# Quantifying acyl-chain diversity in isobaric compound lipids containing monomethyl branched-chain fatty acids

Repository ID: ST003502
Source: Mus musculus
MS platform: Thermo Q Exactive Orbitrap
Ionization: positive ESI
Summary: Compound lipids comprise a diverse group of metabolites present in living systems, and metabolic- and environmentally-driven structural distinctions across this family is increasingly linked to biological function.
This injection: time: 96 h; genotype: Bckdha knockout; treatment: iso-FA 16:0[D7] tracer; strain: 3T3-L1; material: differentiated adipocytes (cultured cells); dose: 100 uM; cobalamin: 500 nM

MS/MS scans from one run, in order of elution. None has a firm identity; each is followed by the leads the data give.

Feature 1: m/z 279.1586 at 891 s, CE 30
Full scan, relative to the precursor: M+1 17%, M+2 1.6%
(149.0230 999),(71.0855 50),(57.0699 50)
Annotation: Tentatively MEHP, CCCCC(CC)COC(=O)c1ccccc1C(=O)O (C16H22O4, [M+H]+). Class: Benzene and substituted derivatives. Confidence 0.66.
Peaks: 57.0699 = C4H9+; 71.0855 = C5H11+; 149.0230 = C8H5O3+
Possible structures for C16H22O4 [M+H]+ (probability): MEHP, CCCCC(CC)COC(=O)c1ccccc1C(=O)O (66%); Octyl hydrogen phthalate, CCCCCCCCOC(=O)c1ccccc1C(=O)O (4%); none of these (30%)

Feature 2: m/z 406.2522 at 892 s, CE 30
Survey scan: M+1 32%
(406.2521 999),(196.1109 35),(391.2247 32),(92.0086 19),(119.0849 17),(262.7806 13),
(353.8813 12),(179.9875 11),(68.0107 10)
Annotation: Composition C30H32N+; not identified further. This scan alone may not settle the call.

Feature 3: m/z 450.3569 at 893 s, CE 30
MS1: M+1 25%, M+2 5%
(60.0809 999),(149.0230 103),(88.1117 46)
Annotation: Best ion formula, uncertain: C27H48NO4+. Confidence 0.56.
Peaks: 60.0809 = C3H10N+; 88.1117 = C5H14N+; 149.0230 = C8H5O3+

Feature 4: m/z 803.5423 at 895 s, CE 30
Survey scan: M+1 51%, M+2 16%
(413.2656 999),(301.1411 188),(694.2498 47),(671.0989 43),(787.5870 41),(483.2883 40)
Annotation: Best ion formula, uncertain: C48H76NaO8+. Confidence 0.74.
Peaks: 301.1411 = C16H22NaO4+; 413.2656 = C24H38NaO4+

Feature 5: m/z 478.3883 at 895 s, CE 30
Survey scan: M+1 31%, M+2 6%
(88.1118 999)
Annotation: Best ion formula, uncertain: C29H52NO4+. Class: Steroids and steroid derivatives. Confidence 0.81.
Peaks: 88.1118 = C5H14N+

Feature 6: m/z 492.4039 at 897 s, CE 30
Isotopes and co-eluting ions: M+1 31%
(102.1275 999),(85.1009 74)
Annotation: Best ion formula, uncertain: C30H54NO4+. Confidence 0.81.
Peaks: 85.1009 = C6H13+

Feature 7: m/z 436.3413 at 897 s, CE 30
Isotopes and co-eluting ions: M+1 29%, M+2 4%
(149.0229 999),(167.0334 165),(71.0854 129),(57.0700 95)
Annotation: Likely formula C26H42O4 ([M+NH4]+, ion C26H46NO4+). Class: Benzene and substituted derivatives. Confidence 0.93.
Peaks: 57.0700 = C4H9+; 71.0854 = C5H11+; 149.0229 = C8H5O3+; 167.0334 = C8H7O4+
Possible structures for C26H42O4 [M+NH4]+ (probability): Dinonyl phthalate, CCCCCCCCCOC(=O)c1ccccc1C(=O)OCCCCCCCCC (11%); Octyl decyl phthalate, CCCCCCCCCCOC(=O)c1ccccc1C(=O)OCCCCCCCC (5%); 1-O-heptyl 2-O-undecyl benzene-1,2-dicarboxylate, CCCCCCCCCCCOC(=O)c1ccccc1C(=O)OCCCCCCC (4%); bis(2-ethylheptyl) benzene-1,2-dicarboxylate, CCCCCC(CC)COC(=O)c1ccccc1C(=O)OCC(CC)CCCCC (3%); none of these (77%)

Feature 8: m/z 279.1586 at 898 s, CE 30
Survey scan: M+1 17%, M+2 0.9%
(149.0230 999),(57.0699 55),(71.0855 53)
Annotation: Tentatively MEHP, CCCCC(CC)COC(=O)c1ccccc1C(=O)O (C16H22O4, [M+H]+). Class: Benzene and substituted derivatives. Confidence 0.66.
Peaks: 57.0699 = C4H9+; 71.0855 = C5H11+; 149.0230 = C8H5O3+
Possible structures for C16H22O4 [M+H]+ (probability): MEHP, CCCCC(CC)COC(=O)c1ccccc1C(=O)O (66%); Octyl hydrogen phthalate, CCCCCCCCOC(=O)c1ccccc1C(=O)O (4%); none of these (30%)

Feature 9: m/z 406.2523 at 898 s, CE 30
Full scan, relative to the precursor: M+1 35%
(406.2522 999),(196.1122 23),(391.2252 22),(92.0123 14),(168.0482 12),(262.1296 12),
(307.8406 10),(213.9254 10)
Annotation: Likely diAMS, CC(C)(c1ccccc1)c1ccc(Nc2ccc(C(C)(C)c3ccccc3)cc2)cc1 (C30H31N, [M+H]+).

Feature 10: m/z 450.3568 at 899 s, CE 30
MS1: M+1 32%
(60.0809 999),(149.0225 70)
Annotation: Composition C27H48NO4+; not identified further. This scan alone may not settle the call. Confidence 0.95.
Peaks: 60.0809 = C3H10N+; 149.0225 = C8H5O3+

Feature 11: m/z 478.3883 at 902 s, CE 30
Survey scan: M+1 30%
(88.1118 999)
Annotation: Best ion formula, uncertain: C29H52NO4+. Confidence 0.74.
Peaks: 88.1118 = C5H14N+

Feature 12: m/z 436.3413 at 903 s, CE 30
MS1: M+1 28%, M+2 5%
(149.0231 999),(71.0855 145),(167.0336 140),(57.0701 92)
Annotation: Likely formula C26H42O4 ([M+NH4]+, ion C26H46NO4+). Class: Benzene and substituted derivatives. Confidence 0.93.
Peaks: 57.0701 = C4H9+; 71.0855 = C5H11+; 149.0231 = C8H5O3+; 167.0336 = C8H7O4+
Possible structures for C26H42O4 [M+NH4]+ (probability): Dinonyl phthalate, CCCCCCCCCOC(=O)c1ccccc1C(=O)OCCCCCCCCC (11%); Octyl decyl phthalate, CCCCCCCCCCOC(=O)c1ccccc1C(=O)OCCCCCCCC (5%); 1-O-heptyl 2-O-undecyl benzene-1,2-dicarboxylate, CCCCCCCCCCCOC(=O)c1ccccc1C(=O)OCCCCCCC (4%); bis(2-ethylheptyl) benzene-1,2-dicarboxylate, CCCCCC(CC)COC(=O)c1ccccc1C(=O)OCC(CC)CCCCC (3%); none of these (77%)

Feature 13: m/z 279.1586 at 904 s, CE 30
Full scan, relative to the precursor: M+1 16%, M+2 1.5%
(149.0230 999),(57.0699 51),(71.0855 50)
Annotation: Tentatively MEHP, CCCCC(CC)COC(=O)c1ccccc1C(=O)O (C16H22O4, [M+H]+). Class: Benzene and substituted derivatives. Confidence 0.66.
Peaks: 57.0699 = C4H9+; 71.0855 = C5H11+; 149.0230 = C8H5O3+
Possible structures for C16H22O4 [M+H]+ (probability): MEHP, CCCCC(CC)COC(=O)c1ccccc1C(=O)O (66%); Octyl hydrogen phthalate, CCCCCCCCOC(=O)c1ccccc1C(=O)O (4%); none of these (30%)

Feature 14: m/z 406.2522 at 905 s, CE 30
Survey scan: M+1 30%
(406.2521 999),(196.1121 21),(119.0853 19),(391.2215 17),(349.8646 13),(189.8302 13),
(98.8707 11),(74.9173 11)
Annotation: Composition C30H32N+; not identified further. This scan alone may not settle the call.

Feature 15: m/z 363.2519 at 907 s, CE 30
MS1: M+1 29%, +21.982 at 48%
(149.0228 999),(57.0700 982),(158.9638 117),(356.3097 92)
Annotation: Likely formula C22H34O4 ([M+H]+, ion C22H35O4+). Class: Benzene and substituted derivatives. Confidence 0.71.
Peaks: 57.0700 = C4H9+; 149.0228 = C8H5O3+
Possible structures for C22H34O4 [M+H]+ (probability): Diisoheptyl phthalate, CC(C)CCCCOC(=O)c1ccccc1C(=O)OCCCCC(C)C (23%); Diheptyl phthalate, CCCCCCCOC(=O)c1ccccc1C(=O)OCCCCCCC (18%); none of these (59%)
